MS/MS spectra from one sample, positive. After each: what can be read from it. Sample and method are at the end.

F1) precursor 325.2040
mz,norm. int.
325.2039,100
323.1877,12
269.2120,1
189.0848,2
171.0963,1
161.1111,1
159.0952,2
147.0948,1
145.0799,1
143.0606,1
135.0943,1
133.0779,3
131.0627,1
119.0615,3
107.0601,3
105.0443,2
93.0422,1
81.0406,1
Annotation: Small ions: 143.0606 C9H7N2+, 107.0601 C6H7N2+, 105.0443 C6H5N2+. No formula scored well. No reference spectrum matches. Retention 6.0 min.

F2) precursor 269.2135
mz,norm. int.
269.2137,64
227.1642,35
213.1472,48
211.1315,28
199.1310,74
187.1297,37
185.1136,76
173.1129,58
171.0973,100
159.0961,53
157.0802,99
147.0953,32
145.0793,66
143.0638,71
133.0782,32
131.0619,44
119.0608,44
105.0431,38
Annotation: No formula scored well. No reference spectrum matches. Retention 6.0 min.

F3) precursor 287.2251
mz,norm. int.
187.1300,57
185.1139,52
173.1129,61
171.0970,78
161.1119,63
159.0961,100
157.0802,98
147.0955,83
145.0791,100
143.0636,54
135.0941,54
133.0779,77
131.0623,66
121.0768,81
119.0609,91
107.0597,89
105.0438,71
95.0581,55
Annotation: Small ions: 119.0609 C7H7N2+. No formula scored well. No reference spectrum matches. Retention 6.0 min.

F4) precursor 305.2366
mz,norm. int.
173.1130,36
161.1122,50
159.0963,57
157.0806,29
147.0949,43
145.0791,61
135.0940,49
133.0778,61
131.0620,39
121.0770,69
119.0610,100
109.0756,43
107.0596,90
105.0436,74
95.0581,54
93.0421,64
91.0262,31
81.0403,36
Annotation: No formula scored well. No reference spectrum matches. Retention 6.2 min.

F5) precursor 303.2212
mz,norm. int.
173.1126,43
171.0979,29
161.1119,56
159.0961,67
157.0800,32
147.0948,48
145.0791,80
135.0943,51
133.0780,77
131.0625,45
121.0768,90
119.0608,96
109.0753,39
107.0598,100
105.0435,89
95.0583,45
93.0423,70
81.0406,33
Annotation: No formula scored well. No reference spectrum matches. Retention 6.2 min.

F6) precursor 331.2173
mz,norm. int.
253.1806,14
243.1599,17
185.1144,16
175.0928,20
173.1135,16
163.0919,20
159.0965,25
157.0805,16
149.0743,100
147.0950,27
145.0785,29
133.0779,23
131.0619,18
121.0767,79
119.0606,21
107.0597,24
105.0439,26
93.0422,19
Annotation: Small ions: 119.0606 C7H7N2+. No formula scored well. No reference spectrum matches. Retention 6.3 min.

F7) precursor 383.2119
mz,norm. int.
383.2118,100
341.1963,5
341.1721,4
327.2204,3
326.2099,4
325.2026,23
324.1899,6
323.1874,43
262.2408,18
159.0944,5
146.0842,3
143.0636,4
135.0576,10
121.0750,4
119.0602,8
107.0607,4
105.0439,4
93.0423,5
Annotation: Small ions: 119.0602 C7H7N2+, 107.0607 C6H7N2+. No formula scored well. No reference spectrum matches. Retention 6.4 min.

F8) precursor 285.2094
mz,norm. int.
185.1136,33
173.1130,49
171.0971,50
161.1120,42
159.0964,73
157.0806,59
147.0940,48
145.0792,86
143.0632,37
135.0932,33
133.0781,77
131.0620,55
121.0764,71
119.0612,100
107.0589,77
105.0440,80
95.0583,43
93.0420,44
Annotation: No formula scored well. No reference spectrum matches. Retention 6.4 min.

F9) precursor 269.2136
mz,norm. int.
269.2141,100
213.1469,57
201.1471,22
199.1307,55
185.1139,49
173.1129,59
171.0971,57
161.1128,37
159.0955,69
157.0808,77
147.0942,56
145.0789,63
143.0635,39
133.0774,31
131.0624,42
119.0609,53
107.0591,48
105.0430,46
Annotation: No formula scored well. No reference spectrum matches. Retention 6.5 min.

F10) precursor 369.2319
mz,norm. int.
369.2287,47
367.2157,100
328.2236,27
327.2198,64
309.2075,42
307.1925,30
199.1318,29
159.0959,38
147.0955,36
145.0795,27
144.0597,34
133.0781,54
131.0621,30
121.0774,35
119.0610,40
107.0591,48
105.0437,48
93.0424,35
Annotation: Precursor loses C2H2O to 327.2198. No formula scored well. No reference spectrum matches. Retention 6.5 min.

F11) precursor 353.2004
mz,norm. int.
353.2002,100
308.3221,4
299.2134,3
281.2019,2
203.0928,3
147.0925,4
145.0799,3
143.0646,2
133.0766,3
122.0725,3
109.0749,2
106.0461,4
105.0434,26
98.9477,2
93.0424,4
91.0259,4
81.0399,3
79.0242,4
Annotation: No formula scored well. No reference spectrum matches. Retention 6.5 min.

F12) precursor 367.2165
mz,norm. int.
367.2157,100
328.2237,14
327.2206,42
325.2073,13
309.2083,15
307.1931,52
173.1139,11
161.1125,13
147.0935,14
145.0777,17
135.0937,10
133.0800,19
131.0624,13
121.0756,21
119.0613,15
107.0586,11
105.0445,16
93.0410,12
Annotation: Small ions: 105.0445 C6H5N2+. No formula scored well. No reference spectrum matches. Retention 6.5 min.

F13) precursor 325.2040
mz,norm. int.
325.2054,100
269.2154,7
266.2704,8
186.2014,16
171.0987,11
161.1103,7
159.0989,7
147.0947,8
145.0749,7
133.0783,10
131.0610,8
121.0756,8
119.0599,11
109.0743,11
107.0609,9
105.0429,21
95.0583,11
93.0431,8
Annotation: Small ions: 131.0610 C8H7N2+, 119.0599 C7H7N2+, 107.0609 C6H7N2+. No formula scored well. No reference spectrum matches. Retention 6.6 min.

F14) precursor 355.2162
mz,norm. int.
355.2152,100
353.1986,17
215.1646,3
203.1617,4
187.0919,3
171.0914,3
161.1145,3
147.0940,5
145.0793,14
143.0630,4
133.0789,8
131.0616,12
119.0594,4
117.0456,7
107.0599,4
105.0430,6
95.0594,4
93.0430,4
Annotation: Small ions: 171.0914 C11H11N2+, 107.0599 C6H7N2+. No formula scored well. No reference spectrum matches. Retention 6.6 min.

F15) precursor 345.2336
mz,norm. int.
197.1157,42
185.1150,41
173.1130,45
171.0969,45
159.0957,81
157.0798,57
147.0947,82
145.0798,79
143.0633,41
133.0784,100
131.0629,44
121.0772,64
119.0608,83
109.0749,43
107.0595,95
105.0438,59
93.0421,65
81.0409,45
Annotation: Small ions: 119.0608 C7H7N2+. No formula scored well. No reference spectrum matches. Retention 6.6 min.

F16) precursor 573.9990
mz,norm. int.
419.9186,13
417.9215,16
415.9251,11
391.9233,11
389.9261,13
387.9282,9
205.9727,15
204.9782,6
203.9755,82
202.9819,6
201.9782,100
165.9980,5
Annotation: Reads as inorganic or metal-containing ion. Estimated probability 0.80. Retention 6.7 min.

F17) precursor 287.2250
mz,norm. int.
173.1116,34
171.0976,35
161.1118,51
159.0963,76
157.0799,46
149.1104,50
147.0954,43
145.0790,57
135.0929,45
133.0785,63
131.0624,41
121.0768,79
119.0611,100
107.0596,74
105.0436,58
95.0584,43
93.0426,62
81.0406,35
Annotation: No formula scored well. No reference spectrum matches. Retention 6.7 min.

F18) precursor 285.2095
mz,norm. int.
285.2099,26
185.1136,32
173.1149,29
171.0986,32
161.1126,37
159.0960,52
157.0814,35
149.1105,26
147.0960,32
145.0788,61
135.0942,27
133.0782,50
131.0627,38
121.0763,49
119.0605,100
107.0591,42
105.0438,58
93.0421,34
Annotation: Small ions: 119.0605 C7H7N2+. No formula scored well. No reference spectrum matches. Retention 6.7 min.

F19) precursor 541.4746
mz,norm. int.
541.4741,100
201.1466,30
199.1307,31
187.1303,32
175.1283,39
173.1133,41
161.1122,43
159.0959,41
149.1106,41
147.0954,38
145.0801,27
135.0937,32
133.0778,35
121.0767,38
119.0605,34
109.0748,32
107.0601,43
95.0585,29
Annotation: Small ions: 119.0605 C7H7N2+, 107.0601 C6H7N2+. No formula scored well. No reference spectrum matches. Retention 6.9 min.

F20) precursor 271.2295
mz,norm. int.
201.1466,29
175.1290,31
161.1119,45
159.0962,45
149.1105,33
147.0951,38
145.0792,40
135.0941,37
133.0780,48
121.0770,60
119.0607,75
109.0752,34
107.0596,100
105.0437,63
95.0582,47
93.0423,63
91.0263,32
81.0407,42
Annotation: No formula scored well. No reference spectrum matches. Retention 6.9 min.

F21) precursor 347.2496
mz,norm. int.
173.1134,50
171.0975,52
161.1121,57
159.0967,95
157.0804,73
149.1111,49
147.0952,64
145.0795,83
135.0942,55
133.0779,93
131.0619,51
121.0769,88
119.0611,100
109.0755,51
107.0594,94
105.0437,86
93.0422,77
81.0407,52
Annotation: Small ions: 109.0755 C6H9N2+. No formula scored well. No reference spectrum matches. Retention 6.9 min.

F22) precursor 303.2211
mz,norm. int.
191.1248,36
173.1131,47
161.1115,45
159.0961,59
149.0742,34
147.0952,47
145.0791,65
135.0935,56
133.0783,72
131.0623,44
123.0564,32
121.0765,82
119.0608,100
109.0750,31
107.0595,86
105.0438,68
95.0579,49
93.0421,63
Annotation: No formula scored well. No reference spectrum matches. Retention 7.0 min.

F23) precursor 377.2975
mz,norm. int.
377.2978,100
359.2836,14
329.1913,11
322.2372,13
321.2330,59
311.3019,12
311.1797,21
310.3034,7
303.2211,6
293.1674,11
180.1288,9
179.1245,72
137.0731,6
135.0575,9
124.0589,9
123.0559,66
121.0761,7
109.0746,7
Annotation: Precursor loses C4H8 to 321.2330. No formula scored well. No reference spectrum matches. Retention 7.0 min.

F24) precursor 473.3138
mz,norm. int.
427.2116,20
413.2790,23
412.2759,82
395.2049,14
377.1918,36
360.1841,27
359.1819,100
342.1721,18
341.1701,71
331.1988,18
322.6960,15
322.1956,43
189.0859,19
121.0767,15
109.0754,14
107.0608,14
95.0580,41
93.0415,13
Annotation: Small ions: 107.0608 C6H7N2+. No formula scored well. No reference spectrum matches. Retention 7.1 min.

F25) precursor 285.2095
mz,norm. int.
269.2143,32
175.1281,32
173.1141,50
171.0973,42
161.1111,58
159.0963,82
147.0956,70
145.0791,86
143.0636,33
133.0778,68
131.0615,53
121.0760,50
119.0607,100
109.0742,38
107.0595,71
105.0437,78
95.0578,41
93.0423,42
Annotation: Small ions: 119.0607 C7H7N2+. No formula scored well. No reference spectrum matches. Retention 7.1 min.

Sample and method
Sample origin: Sarcophyton glaucum
Mass spectrometer: maXis
Latitude and longitude as deposited: 7.83 N, 134.52 E
Extract: dichloromethane-methanol (1:1)
Method: C18 reverse phase, ESI positive, maXis
Genotype: clade F
Material: soft coral tissue, dried
Dataset: Sarcophyton coral samples from Palau
Keywords: coral
